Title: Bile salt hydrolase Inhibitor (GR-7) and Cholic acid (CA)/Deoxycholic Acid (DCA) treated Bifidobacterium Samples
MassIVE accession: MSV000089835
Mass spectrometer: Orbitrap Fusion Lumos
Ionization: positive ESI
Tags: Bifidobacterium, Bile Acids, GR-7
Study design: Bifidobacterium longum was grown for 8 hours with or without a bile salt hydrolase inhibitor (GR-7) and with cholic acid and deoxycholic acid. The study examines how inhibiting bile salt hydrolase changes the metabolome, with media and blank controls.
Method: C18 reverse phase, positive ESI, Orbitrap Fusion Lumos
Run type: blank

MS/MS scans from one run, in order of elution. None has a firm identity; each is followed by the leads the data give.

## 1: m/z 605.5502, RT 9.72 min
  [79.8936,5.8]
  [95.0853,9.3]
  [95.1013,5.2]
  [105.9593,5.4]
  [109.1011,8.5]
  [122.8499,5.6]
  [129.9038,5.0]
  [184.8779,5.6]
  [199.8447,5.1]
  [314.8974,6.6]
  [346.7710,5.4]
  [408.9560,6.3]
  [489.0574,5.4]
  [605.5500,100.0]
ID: Tentative composition C39H73O4+.

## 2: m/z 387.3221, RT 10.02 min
  [62.0420,5.8]
  [69.0697,6.3] "C5H9+"
  [70.0649,51.4] "C4H8N+"
  [115.0863,100.0] "C5H11N2O+"
  [116.0703,10.3] "C5H10NO2+"
  [144.0748,5.5]
  [260.1565,6.6]
  [333.2918,8.3]
  [351.3000,25.2] "C21H39N2O2+ loss of 2 H2O"
  [369.3115,28.5] "C21H41N2O3+ loss of H2O"
  [387.3219,25.4] "precursor"
ID: Tentatively 3-hydroxyhexadecanoyl ornithine, CCCCCCCCCCCCCC(O)CC(=O)NC(CCCN)C(=O)O or a related isomer (C21H42N2O4, [M+H]+). Likely class: Carboxylic acids and derivatives. (p = 0.56).
Chance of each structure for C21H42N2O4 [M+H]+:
  3-hydroxyhexadecanoyl ornithine, CCCCCCCCCCCCCC(O)CC(=O)NC(CCCN)C(=O)O, p=0.56
  something else, p=0.44

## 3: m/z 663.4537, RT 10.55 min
  [84.8966,7.0]
  [151.9912,8.0]
  [304.0182,11.2]
  [307.2840,11.5]
  [316.8929,7.9]
  [327.0782,45.0] "C18H16O4P+"
  [383.1402,21.9] "C22H24O4P+"
  [410.3138,9.7]
  [439.2033,32.1] "C26H32O4P+"
  [452.5397,8.1]
  [495.2655,100.0] "C30H40O4P+"
  [520.1418,8.4]
  [521.6482,8.0]
  [535.8755,8.7]
  [551.3273,42.8] "C34H48O4P+"
  [580.9391,10.0]
  [607.3906,72.6] "C38H56O4P+ loss of C4H8"
  [663.4521,32.7] "precursor"
ID: Tentatively Tris(2,4-di-tert-butylphenyl)phosphate, CC(C)(C)c1ccc(OP(=O)(Oc2ccc(C(C)(C)C)cc2C(C)(C)C)Oc2ccc(C(C)(C)C)cc2C(C)(C)C)c(C(C)(C)C)c1 or a related isomer (C42H63O4P, [M+H]+). (p = 0.70).
Chance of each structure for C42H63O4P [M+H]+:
  Tris(2,4-di-tert-butylphenyl)phosphate, CC(C)(C)c1ccc(OP(=O)(Oc2ccc(C(C)(C)C)cc2C(C)(C)C)Oc2ccc(C(C)(C)C)cc2C(C)(C)C)c(C(C)(C)C)c1, p=0.37
  tris(3,5-ditert-butylphenyl) phosphate, CC(C)(C)c1cc(OP(=O)(Oc2cc(C(C)(C)C)cc(C(C)(C)C)c2)Oc2cc(C(C)(C)C)cc(C(C)(C)C)c2)cc(C(C)(C)C)c1, p=0.04
  something else, p=0.59
